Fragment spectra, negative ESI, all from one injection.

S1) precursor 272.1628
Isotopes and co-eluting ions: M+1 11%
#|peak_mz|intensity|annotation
1|73.041|4|C2H5N2O-
2|116.072|73|C5H10NO2-
3|155.083|11|C7H11N2O2-
4|171.151|27|C9H19N2O-
5|193.051|9|
6|204.087|4|
7|228.173|18|C11H22N3O2-
8|272.162|100|C12H22N3O4- (precursor)
Best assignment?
[M-H]- of C12H23N3O4; a weak lead is Gly-Val-Val, CC(C)C(NC(=O)C(NC(=O)CN)C(C)C)C(=O)O or something close to it. It comes off at 4.3 min. CE 30.
Chance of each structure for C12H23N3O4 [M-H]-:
- 0.66 Gly-Val-Val, CC(C)C(NC(=O)C(NC(=O)CN)C(C)C)C(=O)O
- 0.34 other

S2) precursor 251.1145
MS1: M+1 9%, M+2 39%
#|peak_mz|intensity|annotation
1|59.014|14|C2H3O2-
2|61.030|2|C2H5O2-
3|63.057|2|
4|69.921|2|
5|72.993|10|C2HO3-
6|73.041|5|
7|75.009|3|C2H3O3-
8|101.025|20|C4H5O3-
9|221.094|7|
10|251.114|100|C10H19O7- (precursor)
Annotation?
Tentative composition C10H19O7-. It comes off at 4.4 min. CE 30.

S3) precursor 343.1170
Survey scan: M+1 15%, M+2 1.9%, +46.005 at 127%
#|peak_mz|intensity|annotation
1|92.051|13|C6H6N-
2|106.041|5|C5H4N3-
3|111.032|13|
4|136.041|31|C7H6NO2-
5|148.041|23|C8H6NO2-
6|157.078|7|C10H9N2-
7|163.063|13|C7H7N4O-
8|258.089|30|C13H12N3O3-
9|300.111|100|C14H14N5O3-
10|343.117|12|C15H15N6O4- (precursor)
Which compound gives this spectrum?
Tentatively Nc1nc2c(c(=O)[nH]1)N(C=O)C(CNc1ccc(C(=O)O)cc1)CN2 (C15H16N6O4, [M-H]-). It comes off at 4.4 min. CE 30.
Chance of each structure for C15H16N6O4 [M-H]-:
- 0.53 Nc1nc2c(c(=O)[nH]1)N(C=O)C(CNc1ccc(C(=O)O)cc1)CN2
- 0.04 Nc1nc2c(c(=O)[nH]1)NC(CN(C=O)c1ccc(C(=O)O)cc1)CN2
- 0.43 other

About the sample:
Instrument: Thermo Scientific Q Exactive Plus
